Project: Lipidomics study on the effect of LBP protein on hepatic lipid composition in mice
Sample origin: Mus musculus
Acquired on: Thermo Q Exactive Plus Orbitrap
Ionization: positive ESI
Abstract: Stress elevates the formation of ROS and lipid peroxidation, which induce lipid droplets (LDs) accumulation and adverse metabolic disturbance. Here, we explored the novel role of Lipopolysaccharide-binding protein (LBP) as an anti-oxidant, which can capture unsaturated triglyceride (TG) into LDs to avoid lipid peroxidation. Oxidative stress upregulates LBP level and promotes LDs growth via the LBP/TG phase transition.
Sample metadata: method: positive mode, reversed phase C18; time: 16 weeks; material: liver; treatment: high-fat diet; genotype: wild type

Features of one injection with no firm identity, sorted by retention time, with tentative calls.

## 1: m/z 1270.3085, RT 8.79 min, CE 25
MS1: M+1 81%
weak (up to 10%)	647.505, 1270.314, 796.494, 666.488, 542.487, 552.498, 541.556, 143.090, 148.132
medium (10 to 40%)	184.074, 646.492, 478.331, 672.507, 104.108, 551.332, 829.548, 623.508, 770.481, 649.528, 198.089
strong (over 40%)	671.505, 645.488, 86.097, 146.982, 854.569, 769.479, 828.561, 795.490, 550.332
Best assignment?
Low-mass fragments fit 104.108 C5H14NO+, 86.097 C5H12N+.

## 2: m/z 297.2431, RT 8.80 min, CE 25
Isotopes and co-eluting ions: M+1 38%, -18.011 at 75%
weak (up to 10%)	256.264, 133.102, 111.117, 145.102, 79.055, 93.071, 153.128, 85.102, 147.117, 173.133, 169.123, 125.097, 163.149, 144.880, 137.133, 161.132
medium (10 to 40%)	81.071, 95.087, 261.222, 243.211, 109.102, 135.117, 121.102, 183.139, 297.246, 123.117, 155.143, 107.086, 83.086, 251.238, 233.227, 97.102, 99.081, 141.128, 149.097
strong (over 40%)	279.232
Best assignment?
The ion is C18H33O3+.
Annotated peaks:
  79.055 = C6H7+
  81.071 = C6H9+
  83.086 = C6H11+
  85.102 = C6H13+
  93.071 = C7H9+
  95.087 = C7H11+
  97.102 = C7H13+
  99.081 = C6H11O+ (loss of C12H22O2)
  107.086 = C8H11+ (loss of C10H22O3)
  109.102 = C8H13+ (loss of C10H20O3)
  111.117 = C8H15+ (loss of C10H18O3)
  121.102 = C9H13+ (loss of C9H20O3)
  123.117 = C9H15+ (loss of C9H18O3)
  125.097 = C8H13O+ (loss of C10H20O2)
  133.102 = C10H13+ (loss of C8H20O3)
  135.117 = C10H15+ (loss of C8H18O3)
  137.133 = C10H17+ (loss of C8H16O3)
  141.128 = C9H17O+ (loss of C9H16O2)
  145.102 = C11H13+ (loss of C7H20O3)
  147.117 = C11H15+ (loss of C7H18O3)
  149.097 = C10H13O+ (loss of C8H20O2)
  153.128 = C10H17O+ (loss of C8H16O2)
  155.143 = C10H19O+ (loss of C8H14O2)
  163.149 = C12H19+ (loss of C6H14O3)
  183.139 = C11H19O2+ (loss of C7H14O)
  233.227 = C17H29+ (loss of CH2O2 + H2O)
  251.238 = C17H31O+ (loss of CH2O2)
  297.246 = C18H33O3+ (precursor)

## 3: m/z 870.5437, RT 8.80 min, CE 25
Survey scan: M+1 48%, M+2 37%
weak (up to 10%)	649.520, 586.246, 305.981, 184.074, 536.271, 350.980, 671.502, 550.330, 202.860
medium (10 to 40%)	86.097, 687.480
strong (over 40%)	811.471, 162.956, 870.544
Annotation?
The ion is C48H82KNO8P+. This ion alone may not settle the call.

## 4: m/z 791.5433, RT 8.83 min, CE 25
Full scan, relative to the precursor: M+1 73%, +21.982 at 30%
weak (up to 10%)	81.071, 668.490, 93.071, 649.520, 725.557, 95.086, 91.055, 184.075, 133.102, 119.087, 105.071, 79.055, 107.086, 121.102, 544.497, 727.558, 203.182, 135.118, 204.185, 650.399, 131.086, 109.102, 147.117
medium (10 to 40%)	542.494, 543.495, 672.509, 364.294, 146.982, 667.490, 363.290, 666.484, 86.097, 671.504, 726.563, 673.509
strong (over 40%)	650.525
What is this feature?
The ion is C45H77NO8P+. Likely class: Glycerophospholipids. The selected precursor is its M+1 isotope peak.

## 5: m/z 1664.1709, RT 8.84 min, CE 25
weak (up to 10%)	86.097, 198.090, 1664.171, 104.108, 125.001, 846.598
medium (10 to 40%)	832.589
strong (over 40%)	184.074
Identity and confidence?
Likely the lipid PC 40:7 (C48H82NO8P, [2M+H]+). This ion alone may not settle the call.
Annotated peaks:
  86.097 = C5H12N+
  184.074 = C5H15NO4P+
  1664.171 = C96H165N2O16P2+ (precursor)

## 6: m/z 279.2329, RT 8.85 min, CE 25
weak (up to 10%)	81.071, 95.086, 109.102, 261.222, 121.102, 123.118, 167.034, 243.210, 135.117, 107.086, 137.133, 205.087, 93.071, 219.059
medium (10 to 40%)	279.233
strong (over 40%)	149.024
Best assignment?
The ion is C18H31O2+. Much of the strong signal is not assigned to this ion. The spectrum may be mixed.

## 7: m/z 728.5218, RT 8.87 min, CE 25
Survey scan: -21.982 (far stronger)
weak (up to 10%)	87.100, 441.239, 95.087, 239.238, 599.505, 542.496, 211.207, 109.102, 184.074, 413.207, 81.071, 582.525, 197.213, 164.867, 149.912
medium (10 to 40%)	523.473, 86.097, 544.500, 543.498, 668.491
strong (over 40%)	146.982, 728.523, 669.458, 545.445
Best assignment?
Tentative composition C38H76NNaO8P+. A better scan would help confirm this.
Annotated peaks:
  86.097 = C5H12N+
  146.982 = C2H5NaO4P+
  523.473 = C31H64NaO4+
  544.500 = C32H66NO5+ (loss of C6H10NaO3P)
  728.523 = C38H76NNaO8P+ (precursor)

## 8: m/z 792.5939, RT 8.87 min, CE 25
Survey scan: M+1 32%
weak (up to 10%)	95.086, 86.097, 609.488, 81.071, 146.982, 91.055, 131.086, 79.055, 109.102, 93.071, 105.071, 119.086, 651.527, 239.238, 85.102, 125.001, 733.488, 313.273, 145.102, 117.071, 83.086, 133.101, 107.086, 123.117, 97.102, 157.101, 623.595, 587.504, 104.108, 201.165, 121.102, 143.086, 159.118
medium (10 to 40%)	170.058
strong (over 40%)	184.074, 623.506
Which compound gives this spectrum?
Likely the lipid PC O-38:6 (C46H82NO7P, [M+H]+).
Annotated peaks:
  86.097 = C5H12N+
  95.086 = C7H11+
  170.058 = C4H13NO4P+
  184.074 = C5H15NO4P+
  609.488 = C33H70O7P+ (loss of C13H13N)
  623.506 = C34H72O7P+ (loss of C12H11N)

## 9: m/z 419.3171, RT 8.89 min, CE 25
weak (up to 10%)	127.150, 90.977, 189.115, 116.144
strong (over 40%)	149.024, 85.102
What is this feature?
[M+H]+ of C26H42O4; probably Diisononyl phthalate, CC(C)CCCCCCOC(=O)c1ccccc1C(=O)OCCCCCCC(C)C or a near isomer. Likely class: Benzene and substituted derivatives.
Annotated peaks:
  85.102 = C6H13+
  127.150 = C9H19+
  149.024 = C8H5O3+
Ranked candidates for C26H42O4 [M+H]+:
  Diisononyl phthalate, CC(C)CCCCCCOC(=O)c1ccccc1C(=O)OCCCCCCC(C)C 40%
  Bis(3,5,5-trimethylhexyl) phthalate, CC(CCOC(=O)c1ccccc1C(=O)OCCC(C)CC(C)(C)C)CC(C)(C)C 4%
  other 56%

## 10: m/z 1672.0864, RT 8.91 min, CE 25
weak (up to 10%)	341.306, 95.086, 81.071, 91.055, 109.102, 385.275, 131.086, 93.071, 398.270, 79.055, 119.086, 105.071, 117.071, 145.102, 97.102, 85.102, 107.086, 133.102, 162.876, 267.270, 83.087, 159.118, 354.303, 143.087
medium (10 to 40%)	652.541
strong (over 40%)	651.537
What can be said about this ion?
The ion is C92H157N2O20P2+. This ion alone may not settle the call. Much of the strong signal is not assigned to this ion.

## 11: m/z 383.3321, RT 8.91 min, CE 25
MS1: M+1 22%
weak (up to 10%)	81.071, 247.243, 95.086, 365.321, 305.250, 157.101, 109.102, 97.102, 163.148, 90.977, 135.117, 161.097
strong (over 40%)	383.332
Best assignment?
The ion is C27H43O+. Likely class: Steroids and steroid derivatives. A better scan would help confirm this.
Annotated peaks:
  81.071 = C6H9+
  95.086 = C7H11+
  97.102 = C7H13+
  109.102 = C8H13+
  135.117 = C10H15+
  161.097 = C11H13O+
  383.332 = C27H43O+ (precursor)
Ranked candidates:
  3,5-cholestadien-7-one, CC(C)CCCC(C)C1CCC2C3C(=O)C=C4C=CCCC4(C)C3CCC12C as [M+H]+ 43%
  CC(C)CCCC(C)C1CCC2C3=CC=C4CC(=O)CCC4(C)C3CCC21C as [M+H]+ 13%
  7-Oxocholesterol, CC(C)CCCC(C)C1CCC2C3C(=O)C=C4CC(O)CCC4(C)C3CCC12C as [M+H-H2O]+ 6%
  CC(C)CCCC(C)C1CCC2C3C(C=O)=C4C=CCCC4(C)C3CCC12C as [M+H]+ 4%
  other 34%

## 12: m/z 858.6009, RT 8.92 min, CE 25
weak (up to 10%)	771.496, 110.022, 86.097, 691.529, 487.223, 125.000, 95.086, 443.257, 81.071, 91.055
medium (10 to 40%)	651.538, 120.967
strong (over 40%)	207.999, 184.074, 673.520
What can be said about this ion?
The ion is C50H85NO8P+. Likely class: Glycerophospholipids. The spectrum may be mixed.
Annotated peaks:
  86.097 = C5H12N+
  184.074 = C5H15NO4P+
  651.538 = C36H76O7P+
  673.520 = C38H74O7P+ (loss of C12H11NO)

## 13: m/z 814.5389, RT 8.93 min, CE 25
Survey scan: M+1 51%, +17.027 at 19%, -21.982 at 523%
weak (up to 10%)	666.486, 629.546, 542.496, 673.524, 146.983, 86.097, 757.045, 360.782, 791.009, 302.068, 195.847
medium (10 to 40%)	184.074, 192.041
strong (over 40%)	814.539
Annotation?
The ion is C45H78NNaO8P+. A better scan would help confirm this.
Annotated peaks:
  86.097 = C5H12N+
  146.983 = C2H5NaO4P+
  184.074 = C10H11NNaO+
  192.041 = C4H12NNaO4P+
  814.539 = C45H78NNaO8P+ (precursor)

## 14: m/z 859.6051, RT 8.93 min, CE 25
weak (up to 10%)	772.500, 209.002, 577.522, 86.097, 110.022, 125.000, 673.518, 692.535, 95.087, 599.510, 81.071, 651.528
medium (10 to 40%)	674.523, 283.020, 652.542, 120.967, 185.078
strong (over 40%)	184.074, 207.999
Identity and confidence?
Likely the lipid PC 42:8 (C50H84NO8P, [M+H]+). The selected precursor is its M+1 isotope peak. The spectrum may be mixed.

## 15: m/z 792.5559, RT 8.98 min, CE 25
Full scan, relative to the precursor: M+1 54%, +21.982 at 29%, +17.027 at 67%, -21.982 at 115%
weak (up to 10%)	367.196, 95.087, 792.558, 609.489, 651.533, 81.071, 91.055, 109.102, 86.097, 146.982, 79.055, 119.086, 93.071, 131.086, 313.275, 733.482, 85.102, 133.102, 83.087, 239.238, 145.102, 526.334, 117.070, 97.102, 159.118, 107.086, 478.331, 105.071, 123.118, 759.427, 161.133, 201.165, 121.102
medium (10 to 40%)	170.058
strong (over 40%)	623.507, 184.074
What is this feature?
[M+H]+ of C45H78NO8P; a weak lead is PE-NMe2(22:6(4Z,7Z,10Z,13Z,16Z,19Z)/16:0), CCC=CCC=CCC=CCC=CCC=CCC=CCCC(=O)OCC(COP(=O)(O)OCCN(C)C)OC(=O)CCCCCCCCCCCCCCC or something close to it. Likely class: Glycerophospholipids.
Annotated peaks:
  81.071 = C6H9+
  86.097 = C5H12N+
  91.055 = C7H7+
  95.087 = C7H11+
  109.102 = C8H13+
  170.058 = C4H13NO4P+
  184.074 = C5H15NO4P+
  609.489 = C33H70O7P+ (loss of C12H9NO)
  792.558 = C45H79NO8P+ (precursor)
Ranked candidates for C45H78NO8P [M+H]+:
  PE-NMe2(22:6(4Z,7Z,10Z,13Z,16Z,19Z)/16:0), CCC=CCC=CCC=CCC=CCC=CCC=CCCC(=O)OCC(COP(=O)(O)OCCN(C)C)OC(=O)CCCCCCCCCCCCCCC 27%
  PE-NMe2(16:0/22:6(4Z,7Z,10Z,13Z,16Z,19Z)), CCC=CCC=CCC=CCC=CCC=CCC=CCCC(=O)OC(COC(=O)CCCCCCCCCCCCCCC)COP(=O)(O)OCCN(C)C 21%
  PE-NMe2(18:3(9Z,12Z,15Z)/20:3(5Z,8Z,11Z)), CCC=CCC=CCC=CCCCCCCCC(=O)OCC(COP(=O)(O)OCCN(C)C)OC(=O)CCCC=CCC=CCC=CCCCCCCCC 5%
  PE-NMe2(20:3(8Z,11Z,14Z)/18:3(9Z,12Z,15Z)), CCC=CCC=CCC=CCCCCCCCC(=O)OC(COC(=O)CCCCCCC=CCC=CCC=CCCCCC)COP(=O)(O)OCCN(C)C 5%
  other 42%
